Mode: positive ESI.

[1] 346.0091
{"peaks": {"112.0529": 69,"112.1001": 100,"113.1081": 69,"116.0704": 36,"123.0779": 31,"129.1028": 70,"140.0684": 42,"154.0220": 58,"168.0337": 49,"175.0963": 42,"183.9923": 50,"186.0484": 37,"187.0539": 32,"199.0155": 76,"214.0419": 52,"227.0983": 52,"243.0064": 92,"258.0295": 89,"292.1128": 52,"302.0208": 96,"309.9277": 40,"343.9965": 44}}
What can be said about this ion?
Fragments with one fitting formula: 129.1028 C6H13N2O+, 116.0704 C5H10NO2+, 113.1081 C6H13N2+.

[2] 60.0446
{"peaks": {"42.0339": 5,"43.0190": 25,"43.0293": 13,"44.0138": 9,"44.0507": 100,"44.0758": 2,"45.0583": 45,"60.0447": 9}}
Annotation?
Best ion formula, uncertain: C2H6NO+. This spectrum alone may not be enough to confirm it.

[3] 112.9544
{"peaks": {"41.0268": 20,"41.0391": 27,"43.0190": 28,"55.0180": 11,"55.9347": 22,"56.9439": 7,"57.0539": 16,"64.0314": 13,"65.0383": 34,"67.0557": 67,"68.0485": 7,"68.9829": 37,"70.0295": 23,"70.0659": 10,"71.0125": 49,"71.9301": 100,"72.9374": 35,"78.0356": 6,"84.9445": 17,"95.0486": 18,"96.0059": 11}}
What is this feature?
Not annotated.

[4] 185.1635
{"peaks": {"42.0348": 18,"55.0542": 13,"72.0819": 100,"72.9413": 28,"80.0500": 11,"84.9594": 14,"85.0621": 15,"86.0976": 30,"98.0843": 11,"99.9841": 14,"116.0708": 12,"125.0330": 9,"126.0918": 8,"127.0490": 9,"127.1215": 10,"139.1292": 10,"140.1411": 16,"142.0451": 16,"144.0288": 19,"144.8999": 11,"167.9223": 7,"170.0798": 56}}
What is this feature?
Best ion formula, uncertain: C10H21N2O+. This spectrum alone may not be enough to confirm it. Some main peaks are unassigned, so the spectrum may be mixed.

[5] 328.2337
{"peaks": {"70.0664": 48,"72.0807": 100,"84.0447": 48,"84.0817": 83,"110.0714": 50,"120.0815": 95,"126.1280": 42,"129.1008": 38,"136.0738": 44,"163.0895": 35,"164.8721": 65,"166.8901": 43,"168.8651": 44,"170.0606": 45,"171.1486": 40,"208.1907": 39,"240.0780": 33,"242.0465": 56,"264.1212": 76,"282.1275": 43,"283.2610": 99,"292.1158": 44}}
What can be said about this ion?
Fragments with one fitting formula: 126.1280 C8H16N+, 120.0815 C8H10N+, 84.0817 C5H10N+, 84.0447 C4H6NO+, 72.0807 C4H10N+. Often a marker: 120.0815 (phenylalanine immonium), 84.0817 (lysine or pipecolate immonium), 84.0447 (glutamate or glutamine fragment); isomers are possible.

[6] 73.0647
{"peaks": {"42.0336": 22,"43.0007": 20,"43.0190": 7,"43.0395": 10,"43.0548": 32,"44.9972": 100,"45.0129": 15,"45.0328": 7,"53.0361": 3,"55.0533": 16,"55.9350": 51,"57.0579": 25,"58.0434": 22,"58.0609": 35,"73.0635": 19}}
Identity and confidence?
C4H9O+; most likely C4H8O as [M+H]+. No structure assigned. Some main peaks are unassigned, so the spectrum may be mixed.

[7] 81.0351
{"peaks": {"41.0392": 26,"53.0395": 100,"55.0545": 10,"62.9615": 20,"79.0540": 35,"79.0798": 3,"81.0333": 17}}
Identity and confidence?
Mass differences fit CO to 53.0395. Fragments with one fitting formula: 53.0395 C4H5+, 41.0392 C3H5+.

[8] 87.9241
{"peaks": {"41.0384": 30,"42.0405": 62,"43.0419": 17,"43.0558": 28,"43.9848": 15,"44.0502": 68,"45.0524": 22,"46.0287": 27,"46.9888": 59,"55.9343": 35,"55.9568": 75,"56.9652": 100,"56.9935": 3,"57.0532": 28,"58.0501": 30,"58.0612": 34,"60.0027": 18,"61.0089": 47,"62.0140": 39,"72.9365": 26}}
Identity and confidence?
Unknown.

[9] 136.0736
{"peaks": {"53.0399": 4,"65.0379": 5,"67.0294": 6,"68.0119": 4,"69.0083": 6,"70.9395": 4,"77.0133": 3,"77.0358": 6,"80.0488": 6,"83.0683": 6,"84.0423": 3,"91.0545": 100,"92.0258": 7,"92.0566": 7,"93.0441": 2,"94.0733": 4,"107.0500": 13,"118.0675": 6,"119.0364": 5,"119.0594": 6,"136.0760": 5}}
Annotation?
Fragments with one fitting formula: 80.0488 C5H6N+, 67.0294 C3H3N2+.

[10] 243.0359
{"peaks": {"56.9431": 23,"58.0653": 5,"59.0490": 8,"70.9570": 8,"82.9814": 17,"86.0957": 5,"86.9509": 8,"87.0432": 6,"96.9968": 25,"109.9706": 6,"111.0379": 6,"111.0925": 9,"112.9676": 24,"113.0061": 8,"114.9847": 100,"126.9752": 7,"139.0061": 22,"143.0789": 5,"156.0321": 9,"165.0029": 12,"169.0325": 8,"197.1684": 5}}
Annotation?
Fragments with one fitting formula: 87.0432 C4H7O2+, 59.0490 C3H7O+, 58.0653 C3H8N+.

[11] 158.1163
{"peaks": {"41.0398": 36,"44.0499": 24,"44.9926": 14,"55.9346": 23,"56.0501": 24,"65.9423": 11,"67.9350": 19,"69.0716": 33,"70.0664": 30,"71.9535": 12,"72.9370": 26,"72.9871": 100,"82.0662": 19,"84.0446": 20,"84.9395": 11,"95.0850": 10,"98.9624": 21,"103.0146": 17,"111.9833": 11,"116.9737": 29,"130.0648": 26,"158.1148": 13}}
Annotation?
Fragments with one fitting formula: 95.0850 C7H11+, 84.0446 C4H6NO+, 82.0662 C5H8N+, 56.0501 C3H6N+, 44.0499 C2H6N+. Often a marker: 84.0446 (glutamate or glutamine fragment); isomers are possible.

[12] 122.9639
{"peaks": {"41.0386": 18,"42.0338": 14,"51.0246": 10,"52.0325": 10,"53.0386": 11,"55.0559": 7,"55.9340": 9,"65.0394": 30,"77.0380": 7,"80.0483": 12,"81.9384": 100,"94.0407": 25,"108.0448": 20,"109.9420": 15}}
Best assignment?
Unknown.

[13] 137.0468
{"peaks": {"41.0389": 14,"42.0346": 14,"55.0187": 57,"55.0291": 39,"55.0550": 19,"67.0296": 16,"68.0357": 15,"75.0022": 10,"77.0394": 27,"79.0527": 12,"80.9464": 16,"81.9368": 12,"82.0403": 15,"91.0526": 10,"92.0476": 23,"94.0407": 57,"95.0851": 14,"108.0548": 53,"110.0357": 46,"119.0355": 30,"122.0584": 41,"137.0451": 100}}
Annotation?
C5H5N4O+; most likely C5H4N4O as [M+H]+. No structure assigned. Confidence 0.85.
Candidates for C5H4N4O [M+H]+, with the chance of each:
Hypoxanthine, Oc1ncnc2nc[nH]c12 (0.16)
Allopurinol, Oc1ncnc2n[nH]cc12 (0.05)
8H-purin-2-ol, Oc1ncc2c(n1)=NCN=2 (0.04)
not listed (0.75)
Fragment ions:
41.0389 C3H5+ loss of C2N4O
42.0346 C2H4N+ loss of C3HN3O
55.0187 C3H3O+ loss of C2H2N4
55.0291 C2H3N2+ loss of C3H2N2O
67.0296 C3H3N2+ loss of C2H2N2O
82.0403 C3H4N3+ loss of C2HNO
94.0407 C4H4N3+ loss of HNCO
110.0357 C4H4N3O+ loss of HCN
119.0355 C5H3N4+ loss of H2O
137.0451 C5H5N4O+ precursor

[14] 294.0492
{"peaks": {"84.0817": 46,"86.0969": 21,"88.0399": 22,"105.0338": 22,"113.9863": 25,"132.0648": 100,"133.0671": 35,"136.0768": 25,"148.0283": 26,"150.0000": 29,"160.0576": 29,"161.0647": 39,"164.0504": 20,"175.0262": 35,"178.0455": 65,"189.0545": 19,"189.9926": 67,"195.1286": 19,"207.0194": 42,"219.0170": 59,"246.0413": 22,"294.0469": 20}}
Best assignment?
Mass differences fit C2H5NO2 to 219.0170, C6H12O6 to 113.9863. Fragments with one fitting formula: 132.0648 C5H10NO3+, 88.0399 C3H6NO2+, 86.0969 C5H12N+, 84.0817 C5H10N+. Often a marker: 86.0969 (leucine or isoleucine immonium), 84.0817 (lysine or pipecolate immonium); isomers are possible.

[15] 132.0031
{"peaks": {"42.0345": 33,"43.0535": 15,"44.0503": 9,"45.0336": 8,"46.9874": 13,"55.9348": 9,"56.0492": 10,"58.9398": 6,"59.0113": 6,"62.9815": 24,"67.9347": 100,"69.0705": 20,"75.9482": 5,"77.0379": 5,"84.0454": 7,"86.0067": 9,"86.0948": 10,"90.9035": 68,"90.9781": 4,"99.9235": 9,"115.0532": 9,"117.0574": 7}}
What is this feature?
Unknown.

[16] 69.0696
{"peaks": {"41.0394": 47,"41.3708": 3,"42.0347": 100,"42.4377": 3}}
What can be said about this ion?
Composition C5H9+; not identified further. A better scan would help confirm this.

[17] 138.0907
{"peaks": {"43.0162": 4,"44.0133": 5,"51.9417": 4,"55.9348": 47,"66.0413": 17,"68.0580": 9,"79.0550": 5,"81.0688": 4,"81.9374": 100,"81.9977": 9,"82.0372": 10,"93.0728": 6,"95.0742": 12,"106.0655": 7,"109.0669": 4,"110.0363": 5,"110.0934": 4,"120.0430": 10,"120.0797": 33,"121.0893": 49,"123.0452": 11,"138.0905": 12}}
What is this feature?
Best ion formula, uncertain: C8H12NO+. Some main peaks are unassigned, so the spectrum may be mixed.

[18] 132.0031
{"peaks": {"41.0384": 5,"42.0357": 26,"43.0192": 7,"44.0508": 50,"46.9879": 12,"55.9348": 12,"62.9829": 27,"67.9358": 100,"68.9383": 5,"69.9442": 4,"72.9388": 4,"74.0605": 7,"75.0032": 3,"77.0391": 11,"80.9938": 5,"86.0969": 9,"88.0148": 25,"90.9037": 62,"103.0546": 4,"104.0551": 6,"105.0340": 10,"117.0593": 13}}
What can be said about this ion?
No confident match or formula.

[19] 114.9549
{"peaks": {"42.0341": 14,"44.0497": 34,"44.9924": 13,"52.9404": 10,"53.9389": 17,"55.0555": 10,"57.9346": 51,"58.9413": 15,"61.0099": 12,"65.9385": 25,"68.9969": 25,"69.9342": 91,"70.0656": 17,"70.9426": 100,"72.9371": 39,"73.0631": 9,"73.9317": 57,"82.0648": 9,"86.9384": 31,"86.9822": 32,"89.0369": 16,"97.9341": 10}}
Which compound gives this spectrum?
Reads as inorganic or metal-containing ion. Confidence 0.80.

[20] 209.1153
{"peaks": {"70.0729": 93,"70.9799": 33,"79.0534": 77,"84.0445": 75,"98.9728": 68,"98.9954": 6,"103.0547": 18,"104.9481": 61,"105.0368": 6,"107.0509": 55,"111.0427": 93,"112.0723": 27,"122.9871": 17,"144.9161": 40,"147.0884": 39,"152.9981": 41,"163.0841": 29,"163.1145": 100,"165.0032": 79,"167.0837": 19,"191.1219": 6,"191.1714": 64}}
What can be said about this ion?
Unknown.

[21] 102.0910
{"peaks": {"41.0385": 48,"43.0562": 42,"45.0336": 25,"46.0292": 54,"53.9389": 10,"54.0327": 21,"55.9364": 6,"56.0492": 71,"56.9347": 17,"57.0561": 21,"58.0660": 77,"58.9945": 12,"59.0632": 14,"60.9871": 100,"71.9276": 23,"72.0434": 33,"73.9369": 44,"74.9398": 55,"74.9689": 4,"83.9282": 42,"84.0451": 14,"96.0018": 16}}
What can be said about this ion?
Best ion formula, uncertain: C5H12NO+.

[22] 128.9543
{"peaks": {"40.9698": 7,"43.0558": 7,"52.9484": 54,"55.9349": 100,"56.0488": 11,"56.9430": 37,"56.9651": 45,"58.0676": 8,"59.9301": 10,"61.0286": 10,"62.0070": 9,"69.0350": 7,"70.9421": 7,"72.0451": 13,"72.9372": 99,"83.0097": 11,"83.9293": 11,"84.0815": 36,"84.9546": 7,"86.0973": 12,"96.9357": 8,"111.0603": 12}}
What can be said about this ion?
No confident match or formula.

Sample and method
Sample origin: Homo sapiens
MS platform: 6545 Q-TOF LC/MS
Study: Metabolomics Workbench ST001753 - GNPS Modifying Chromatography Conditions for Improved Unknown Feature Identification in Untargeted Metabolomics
